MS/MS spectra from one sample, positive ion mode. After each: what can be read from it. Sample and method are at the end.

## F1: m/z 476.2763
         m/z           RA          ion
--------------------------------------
    119.0853          165     C9H11+
    123.0807           69    C8H11O+
    133.0844           63   C6H13O3+
    133.1019           76
    135.1157          156    C10H15+
    151.0371           65    C8H7O3+
    154.0882           74
    184.0753           71  C12H10NO+
    240.0591           78 C7H15NO6P+
    241.0304           74
    243.2092           65    C18H27+
    270.8794           91
    293.1831           91 C14H30O4P+
    304.2593          141  C20H34NO+
    335.2574          849  C21H35O3+
    336.1816           61
    336.2654          193 C17H39NO3P+
    341.1861           61 C18H30O4P+
    369.1537           65
    403.1986           65
    406.7071           76
    415.2195          156 C21H36O6P+ loss of C2H7NO
    458.2686          260
    460.2625          113
    473.2973           97
    474.1780           95
    474.2456          151
    476.2765         1000 C23H43NO7P+ precursor
Result: Tentative composition C23H43NO7P+. Class: Glycerophospholipids. Elutes at 7.8 min.

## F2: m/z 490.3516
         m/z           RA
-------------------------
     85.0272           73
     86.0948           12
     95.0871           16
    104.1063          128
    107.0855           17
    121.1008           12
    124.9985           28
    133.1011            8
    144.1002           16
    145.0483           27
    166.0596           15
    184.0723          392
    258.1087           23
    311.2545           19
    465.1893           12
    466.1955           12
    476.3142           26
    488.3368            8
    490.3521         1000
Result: Tentative formulas, best first: C29H48NO5+ (80% of fragment height). If C29H48NO5+: main product ions: 311.2545 C19H35O3+, 258.1087 C15H16NO3+, 145.0483 C6H9O4+, 144.1002 C7H14NO2+, 107.0855 C8H11+, 104.1063 C5H14NO+, 85.0272 C4H5O2+. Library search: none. Elutes at 8.0 min.

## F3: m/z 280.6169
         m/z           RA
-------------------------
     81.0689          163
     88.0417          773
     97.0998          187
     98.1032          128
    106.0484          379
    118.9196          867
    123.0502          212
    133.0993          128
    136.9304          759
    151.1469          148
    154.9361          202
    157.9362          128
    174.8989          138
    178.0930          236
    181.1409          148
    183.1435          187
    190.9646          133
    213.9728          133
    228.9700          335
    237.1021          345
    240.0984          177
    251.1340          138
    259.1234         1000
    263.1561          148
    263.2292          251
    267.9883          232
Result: No formula scored well. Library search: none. Elutes at 8.0 min.

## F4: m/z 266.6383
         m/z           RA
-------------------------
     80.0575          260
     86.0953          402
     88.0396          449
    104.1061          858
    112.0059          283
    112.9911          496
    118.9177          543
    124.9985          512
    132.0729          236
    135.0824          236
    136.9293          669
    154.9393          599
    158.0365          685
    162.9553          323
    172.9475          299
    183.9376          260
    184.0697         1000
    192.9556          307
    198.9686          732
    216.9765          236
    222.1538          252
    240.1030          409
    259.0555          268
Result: No formula scored well. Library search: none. Elutes at 7.9 min.

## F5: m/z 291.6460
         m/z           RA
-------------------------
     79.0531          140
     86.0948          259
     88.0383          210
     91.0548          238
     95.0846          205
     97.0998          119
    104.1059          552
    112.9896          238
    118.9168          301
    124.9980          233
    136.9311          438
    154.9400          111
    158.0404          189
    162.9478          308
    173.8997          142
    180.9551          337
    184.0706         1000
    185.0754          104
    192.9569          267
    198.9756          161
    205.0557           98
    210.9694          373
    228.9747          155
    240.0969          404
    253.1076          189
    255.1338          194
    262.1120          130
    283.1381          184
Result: Fragments with one fitting formula: 88.0383 C3H6NO2+, 86.0948 C5H12N+. No formula scored well. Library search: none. Elutes at 8.2 min.

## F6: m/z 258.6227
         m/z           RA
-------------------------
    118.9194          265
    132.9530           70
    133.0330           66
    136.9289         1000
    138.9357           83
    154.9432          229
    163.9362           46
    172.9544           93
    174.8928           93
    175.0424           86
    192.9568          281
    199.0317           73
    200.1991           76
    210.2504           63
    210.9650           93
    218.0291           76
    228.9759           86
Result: Likely inorganic or metal-containing ion. Elutes at 8.0 min.

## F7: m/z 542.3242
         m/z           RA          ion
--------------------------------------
     79.0508           30
     86.0972           61    C5H12N+
    117.0638           35
    124.9995           93   C2H6O4P+
    157.0796           32
    184.0726         1000
    198.0533           46  C12H8NO2+
    337.0447           40
    348.0352           50
    348.7305           32
    395.4796           45
    411.7096           30
    412.0150           31
    433.9721           36
    449.2580           32
    455.2200           48 C23H36O7P+ loss of C5H13N
    455.6890           30
    459.1359           39
    462.2007           37
    498.4967          223
    498.9905           46
    507.4837           41
    509.9934           35
    510.4954           51
    526.2892           40 C27H45NO7P+ loss of CH4
    526.7807           35
    537.2373           35
    542.3237          458 C28H49NO7P+ precursor
Result: Likely formula C28H48NO7P ([M+H]+, ion C28H49NO7P+). Class: Glycerophospholipids. Elutes at 7.8 min.

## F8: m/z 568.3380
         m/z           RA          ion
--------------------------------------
     88.0380          207   C3H6NO2+
     91.0522           38
     93.0683           53      C7H9+
     98.9833          101     H4O4P+
    106.0485          284   C3H8NO3+
    117.0693           58      C9H9+
    119.0834           55     C9H11+
    121.0998           36
    124.9986           52   C2H6O4P+
    131.0841           73    C10H11+
    133.0986           42
    143.0837           43    C11H11+
    145.0990           52    C11H13+
    147.1164           43    C11H15+
    155.0091           77   C3H8O5P+
    159.1155           51    C12H15+
    173.0202          132  C3H10O6P+
    184.0721         1000 C5H15NO4P+
    185.0748           54
    260.0526           55
    311.2352          128
    385.2725          697  C25H37O3+
    386.2748          161
    398.2683           78 C25H36NO3+
    465.2340           49 C25H38O6P+
    552.2698          206
    553.2772           61
    568.3390          383 C30H51NO7P+ precursor
Result: Probably LPC 22:6, C30H50NO7P, as [M+H]+. This scan alone may not settle the call. Elutes at 8.1 min.

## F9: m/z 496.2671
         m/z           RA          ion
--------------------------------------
     86.0945           30
     88.0382           97   C3H6NO2+
     98.9824           24
    104.1057          258   C5H14NO+
    106.0489           75   C3H8NO3+
    124.9978           79   C2H6O4P+
    155.0094           49   C3H8O5P+
    173.0194           46  C3H10O6P+
    184.0723          869 C5H15NO4P+
    185.0758           59
    237.2218           34
    311.2578          520  C19H35O3+
    312.2607          108
    324.2539           75 C19H34NO3+
    391.2238          120 C19H36O6P+
    476.3137           54
    478.2567           86 C22H41NO8P+ loss of H2O
    494.3244         1000
    496.2665          217 C22H43NO9P+ precursor
Result: Composition C22H43NO9P+; not identified further. Class: Glycerophospholipids. Elutes at 7.9 min.

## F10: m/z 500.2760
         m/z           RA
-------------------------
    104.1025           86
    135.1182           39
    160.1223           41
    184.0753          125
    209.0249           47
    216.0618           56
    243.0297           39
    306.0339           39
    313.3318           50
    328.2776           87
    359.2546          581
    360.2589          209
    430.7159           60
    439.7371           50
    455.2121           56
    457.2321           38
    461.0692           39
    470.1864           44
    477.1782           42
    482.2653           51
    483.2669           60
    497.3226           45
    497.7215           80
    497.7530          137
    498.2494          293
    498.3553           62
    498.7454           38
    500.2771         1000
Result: Tentative composition C25H43NO7P+. Elutes at 7.8 min.

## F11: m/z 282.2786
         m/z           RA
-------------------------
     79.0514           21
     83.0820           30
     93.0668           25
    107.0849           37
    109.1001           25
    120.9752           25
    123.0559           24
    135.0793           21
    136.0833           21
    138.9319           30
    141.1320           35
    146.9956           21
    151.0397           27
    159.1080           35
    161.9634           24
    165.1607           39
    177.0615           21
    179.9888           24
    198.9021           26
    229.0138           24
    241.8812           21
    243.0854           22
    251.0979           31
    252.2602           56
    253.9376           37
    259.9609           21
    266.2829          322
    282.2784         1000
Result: Tentative composition C18H36NO+. Elutes at 7.9 min.

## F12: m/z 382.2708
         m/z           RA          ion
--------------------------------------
     83.0830           40
     95.0877           43
    121.1196           23
    134.9200           31
    136.9364           30
    139.9998           23
    147.1095           24
    171.0679           23
    213.0718           27
    240.0997           32 C8H19NO5P+
    240.9429           22
    250.8655           27
    261.0831           24
    264.1755           23
    264.2713           52
    266.2823          382
    269.2960           21
    284.0044           24
    284.2908          542 C18H38NO+ loss of H3PO4
    285.2949          137
    295.0864           23
    319.0757           25
    346.7461           49
    348.0430           32
    364.2664           50
    365.2556           23
    378.3349           23
    382.2715         1000 C18H41NO5P+ precursor
Result: Tentatively the lipid SPBP 18:0;O2 (C18H40NO5P, [M+H]+). This scan alone may not settle the call. Elutes at 7.8 min.

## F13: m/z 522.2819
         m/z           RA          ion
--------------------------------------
     88.0382          144   C3H6NO2+
     95.0849           24
     98.9832           34
    106.0487          188   C3H8NO3+
    155.0098           93   C3H8O5P+
    173.0189          122  C3H10O6P+
    184.0725          104 C5H15NO4P+
    245.2249           27
    260.0526           44
    263.2355          111   C18H31O+
    264.2388           27
    337.2726         1000  C21H37O3+
    338.2761          207
    339.2808           20
    350.2675           90 C21H36NO3+
    351.2713           23
    385.2723           26
    417.2390          117 C21H38O6P+
    473.1952           28
    504.2706          219 C24H43NO8P+ loss of H2O
    505.2750           37
    520.3376           43
    522.2820          554 C24H45NO9P+ precursor
Result: Tentatively the lipid LPS 18:2 (C24H44NO9P, [M+H]+). This scan alone may not settle the call. Elutes at 8.1 min.

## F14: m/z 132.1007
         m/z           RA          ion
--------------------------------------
     86.0944          958 C5H12N+ loss of CH2O2
     89.0017           81
     90.0568           87
     98.9911           70
    104.0104           62
    120.0216          112
    125.9571           67
    132.1016         1000 C6H14NO2+ precursor
Result: Likely formula C6H13NO2 ([M+H]+, ion C6H14NO2+). Class: Carboxylic acids and derivatives. This scan alone may not settle the call. Elutes at 7.8 min.
Possible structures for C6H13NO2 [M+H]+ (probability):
- Leucine, CC(C)CC(N)C(=O)O, p=16%
- Isoleucine, CCC(C)C(N)C(=O)O, p=3%
- something else, p=81%

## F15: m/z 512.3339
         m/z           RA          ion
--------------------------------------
     86.0934           14
    104.1058          274   C5H14NO+
    105.1092           19
    124.9970           89
    166.0616           37 C5H13NO3P+
    184.0722          571 C5H15NO4P+
    185.0776           43
    240.0962           12
    258.1119           22
    467.2149           13
    494.3158           14
    512.3335         1000 C24H51NO8P+ precursor
Result: Tentatively the lipid LPC 16:0;O (C24H50NO8P, [M+H]+). This scan alone may not settle the call. Elutes at 7.8 min.

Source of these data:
Source: Mus musculus
Mass spectrometer: maXis
Study: CalTech murine model autism study
